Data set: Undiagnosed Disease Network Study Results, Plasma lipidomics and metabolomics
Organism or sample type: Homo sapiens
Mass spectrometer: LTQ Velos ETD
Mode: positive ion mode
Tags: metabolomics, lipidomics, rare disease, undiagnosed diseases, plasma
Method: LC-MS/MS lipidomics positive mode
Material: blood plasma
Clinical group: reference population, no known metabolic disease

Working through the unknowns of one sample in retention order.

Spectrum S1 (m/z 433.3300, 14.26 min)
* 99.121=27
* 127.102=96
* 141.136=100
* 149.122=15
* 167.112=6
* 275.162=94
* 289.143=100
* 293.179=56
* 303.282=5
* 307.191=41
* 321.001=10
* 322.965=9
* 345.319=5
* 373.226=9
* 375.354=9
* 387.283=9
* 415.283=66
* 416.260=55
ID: Ion formula probably C27H45O4+. Much of the strong signal is not assigned to this ion.

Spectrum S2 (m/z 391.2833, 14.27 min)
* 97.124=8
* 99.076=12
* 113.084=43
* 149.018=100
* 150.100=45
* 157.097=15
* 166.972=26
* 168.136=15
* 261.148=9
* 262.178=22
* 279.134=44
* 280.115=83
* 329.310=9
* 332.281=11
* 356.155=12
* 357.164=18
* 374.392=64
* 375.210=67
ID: By mass alone: 157.097 C7H13N2O2+. Formula: undetermined. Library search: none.

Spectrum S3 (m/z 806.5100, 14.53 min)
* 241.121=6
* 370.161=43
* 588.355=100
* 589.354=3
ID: Ion formula probably C46H74NNaO7P+. Another ion of the same compound would help confirm this. Estimated probability 0.67.

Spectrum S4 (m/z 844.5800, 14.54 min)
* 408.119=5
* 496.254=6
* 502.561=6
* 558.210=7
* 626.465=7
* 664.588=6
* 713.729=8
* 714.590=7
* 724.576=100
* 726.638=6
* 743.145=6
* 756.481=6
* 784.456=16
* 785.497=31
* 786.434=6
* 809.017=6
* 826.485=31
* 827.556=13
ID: Mass differences fit NH3 to 827.556. Ion formula probably C49H83NO8P+. This scan alone may not settle the call.

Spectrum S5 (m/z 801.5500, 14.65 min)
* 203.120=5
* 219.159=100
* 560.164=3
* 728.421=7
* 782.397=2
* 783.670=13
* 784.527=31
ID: Tentatively Irganox 3114, CC(C)(C)c1cc(Cn2c(=O)n(Cc3cc(C(C)(C)C)c(O)c(C(C)(C)C)c3)c(=O)n(Cc3cc(C(C)(C)C)c(O)c(C(C)(C)C)c3)c2=O)cc(C(C)(C)C)c1O or a related isomer (C48H69N3O6, [M+NH4]+). This scan alone may not settle the call. Estimated probability 0.67.
Chance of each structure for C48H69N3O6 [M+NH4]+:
28% Irganox 3114, CC(C)(C)c1cc(Cn2c(=O)n(Cc3cc(C(C)(C)C)c(O)c(C(C)(C)C)c3)c(=O)n(Cc3cc(C(C)(C)C)c(O)c(C(C)(C)C)c3)c2=O)cc(C(C)(C)C)c1O
72% other

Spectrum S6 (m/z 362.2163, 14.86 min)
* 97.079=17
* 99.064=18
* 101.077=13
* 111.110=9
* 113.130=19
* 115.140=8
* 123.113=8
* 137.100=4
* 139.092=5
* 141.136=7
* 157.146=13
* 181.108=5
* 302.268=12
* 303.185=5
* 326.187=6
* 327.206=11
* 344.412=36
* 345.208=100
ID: Composition C17H32NO7+; not identified further. This scan alone may not settle the call.

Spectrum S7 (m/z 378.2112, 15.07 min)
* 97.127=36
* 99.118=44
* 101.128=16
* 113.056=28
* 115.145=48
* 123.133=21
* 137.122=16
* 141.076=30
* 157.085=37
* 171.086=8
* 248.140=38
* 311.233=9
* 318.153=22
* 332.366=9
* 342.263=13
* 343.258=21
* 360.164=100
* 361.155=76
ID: By mass alone: 141.076 C5H9N4O+. Formula: undetermined. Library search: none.

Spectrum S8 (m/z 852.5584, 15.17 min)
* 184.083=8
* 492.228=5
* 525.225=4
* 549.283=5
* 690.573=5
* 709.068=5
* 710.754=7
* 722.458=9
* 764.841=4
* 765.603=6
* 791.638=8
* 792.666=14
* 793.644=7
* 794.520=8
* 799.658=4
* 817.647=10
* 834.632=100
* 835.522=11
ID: Ion formula probably C43H83NO13P+. Another ion of the same compound would help confirm this.

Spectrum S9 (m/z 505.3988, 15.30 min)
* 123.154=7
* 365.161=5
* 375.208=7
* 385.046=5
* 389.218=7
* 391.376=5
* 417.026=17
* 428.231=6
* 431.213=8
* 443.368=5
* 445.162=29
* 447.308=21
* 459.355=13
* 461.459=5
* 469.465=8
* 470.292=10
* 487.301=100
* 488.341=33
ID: Ion formula probably C30H53N2O4+. This scan alone may not settle the call.

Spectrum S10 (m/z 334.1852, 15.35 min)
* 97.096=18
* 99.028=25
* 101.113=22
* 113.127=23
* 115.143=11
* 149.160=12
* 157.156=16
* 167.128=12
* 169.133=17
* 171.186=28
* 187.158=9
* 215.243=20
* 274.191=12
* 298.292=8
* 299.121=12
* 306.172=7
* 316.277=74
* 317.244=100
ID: By mass alone: 171.186 C10H23N2+, 167.128 C8H15N4+. Formula: undetermined. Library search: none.

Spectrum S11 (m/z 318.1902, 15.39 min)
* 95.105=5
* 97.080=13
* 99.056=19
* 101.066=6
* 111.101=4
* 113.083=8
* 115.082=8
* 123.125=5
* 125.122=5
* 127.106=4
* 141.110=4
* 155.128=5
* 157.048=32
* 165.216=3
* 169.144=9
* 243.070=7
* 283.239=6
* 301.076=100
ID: Composition C15H28NO6+; not identified further. This scan alone may not settle the call. Much of the strong signal is not assigned to this ion.

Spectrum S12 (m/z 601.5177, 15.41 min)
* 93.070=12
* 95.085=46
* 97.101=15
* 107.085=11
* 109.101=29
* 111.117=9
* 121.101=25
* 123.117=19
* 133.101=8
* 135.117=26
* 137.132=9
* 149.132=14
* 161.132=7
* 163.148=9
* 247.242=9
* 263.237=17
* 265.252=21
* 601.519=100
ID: Fragment formulas: 135.117 C10H15+, 109.101 C8H13+, 95.085 C7H11+. Ion C39H69O4+, likely [M+H-H2O]+ of C39H70O5; structure open. Estimated probability 0.84.

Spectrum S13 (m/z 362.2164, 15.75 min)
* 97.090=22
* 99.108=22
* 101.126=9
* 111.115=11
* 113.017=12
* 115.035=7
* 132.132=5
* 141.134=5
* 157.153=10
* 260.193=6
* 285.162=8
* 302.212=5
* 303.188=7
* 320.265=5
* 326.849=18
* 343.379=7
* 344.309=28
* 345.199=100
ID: Composition C17H32NO7+; not identified further. This scan alone may not settle the call.

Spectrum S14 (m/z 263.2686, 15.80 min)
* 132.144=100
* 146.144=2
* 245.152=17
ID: Ion formula probably C14H35N2O2+. This scan alone may not settle the call. Much of the strong signal is not assigned to this ion.

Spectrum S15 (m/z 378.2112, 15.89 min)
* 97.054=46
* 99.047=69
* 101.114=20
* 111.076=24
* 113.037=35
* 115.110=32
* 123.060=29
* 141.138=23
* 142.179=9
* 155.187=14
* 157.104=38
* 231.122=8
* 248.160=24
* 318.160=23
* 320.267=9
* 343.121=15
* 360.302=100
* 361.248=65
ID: By mass alone: 141.138 C8H17N2+. Formula: undetermined. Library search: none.

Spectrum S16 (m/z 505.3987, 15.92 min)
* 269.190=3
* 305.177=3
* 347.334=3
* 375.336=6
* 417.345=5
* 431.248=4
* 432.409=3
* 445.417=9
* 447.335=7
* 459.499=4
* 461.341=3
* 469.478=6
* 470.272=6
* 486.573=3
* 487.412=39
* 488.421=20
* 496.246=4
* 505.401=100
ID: Ion formula probably C30H53N2O4+. This scan alone may not settle the call.

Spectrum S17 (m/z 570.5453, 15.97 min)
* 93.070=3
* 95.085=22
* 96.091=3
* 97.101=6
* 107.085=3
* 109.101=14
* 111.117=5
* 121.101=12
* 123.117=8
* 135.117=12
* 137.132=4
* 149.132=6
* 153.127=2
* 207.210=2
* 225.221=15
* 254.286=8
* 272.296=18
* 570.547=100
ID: By mass alone: 149.132 C11H17+, 135.117 C10H15+, 123.117 C9H15+, 121.101 C9H13+, 111.117 C8H15+, 109.101 C8H13+, 97.101 C7H13+, 95.085 C7H11+. Formula: undetermined. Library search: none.

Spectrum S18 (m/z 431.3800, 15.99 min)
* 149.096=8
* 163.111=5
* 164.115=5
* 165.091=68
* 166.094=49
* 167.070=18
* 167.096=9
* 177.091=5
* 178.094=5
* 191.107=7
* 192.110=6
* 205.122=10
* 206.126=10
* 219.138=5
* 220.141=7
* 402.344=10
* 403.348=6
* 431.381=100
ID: By mass alone: 163.111 C11H15O+, 149.096 C10H13O+. Formula: undetermined. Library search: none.

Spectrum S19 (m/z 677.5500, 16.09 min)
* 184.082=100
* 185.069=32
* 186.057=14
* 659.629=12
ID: Reads as inorganic or metal-containing ion. This scan alone may not settle the call. Estimated probability 0.70.

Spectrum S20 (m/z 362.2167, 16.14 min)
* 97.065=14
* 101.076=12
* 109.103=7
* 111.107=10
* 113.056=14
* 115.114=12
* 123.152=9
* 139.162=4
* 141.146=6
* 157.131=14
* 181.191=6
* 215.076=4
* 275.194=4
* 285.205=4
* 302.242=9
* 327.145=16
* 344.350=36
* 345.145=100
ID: Composition C17H32NO7+; not identified further. This scan alone may not settle the call.

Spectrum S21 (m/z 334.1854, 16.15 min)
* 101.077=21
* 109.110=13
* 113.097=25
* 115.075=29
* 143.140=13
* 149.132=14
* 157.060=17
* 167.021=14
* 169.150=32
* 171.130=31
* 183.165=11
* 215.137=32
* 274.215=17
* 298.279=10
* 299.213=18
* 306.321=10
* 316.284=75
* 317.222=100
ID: By mass alone: 157.060 C6H9N2O3+, 115.075 C6H11O2+. Formula: undetermined. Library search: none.

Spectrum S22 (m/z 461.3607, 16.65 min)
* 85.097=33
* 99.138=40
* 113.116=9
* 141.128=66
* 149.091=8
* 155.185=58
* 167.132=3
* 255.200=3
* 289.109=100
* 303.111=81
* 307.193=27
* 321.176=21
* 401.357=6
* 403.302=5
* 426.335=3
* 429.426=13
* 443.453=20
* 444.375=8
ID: Ion formula probably C29H49O4+. This scan alone may not settle the call. Much of the strong signal is not assigned to this ion.

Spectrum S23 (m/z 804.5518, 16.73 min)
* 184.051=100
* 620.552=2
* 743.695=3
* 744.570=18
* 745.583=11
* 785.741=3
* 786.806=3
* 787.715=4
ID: Ion formula probably C46H79NO8P+. This scan alone may not settle the call.

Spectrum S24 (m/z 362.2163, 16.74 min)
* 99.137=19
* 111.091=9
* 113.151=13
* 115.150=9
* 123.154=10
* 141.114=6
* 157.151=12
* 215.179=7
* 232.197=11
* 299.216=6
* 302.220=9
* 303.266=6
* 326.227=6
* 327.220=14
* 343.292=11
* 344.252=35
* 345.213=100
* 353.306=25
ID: Composition C17H32NO7+; not identified further. This scan alone may not settle the call.

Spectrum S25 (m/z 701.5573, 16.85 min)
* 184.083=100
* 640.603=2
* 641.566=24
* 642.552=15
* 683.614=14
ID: Likely the lipid SM 34:2;O2 (C39H77N2O6P, [M+H]+). Estimated probability 0.85.
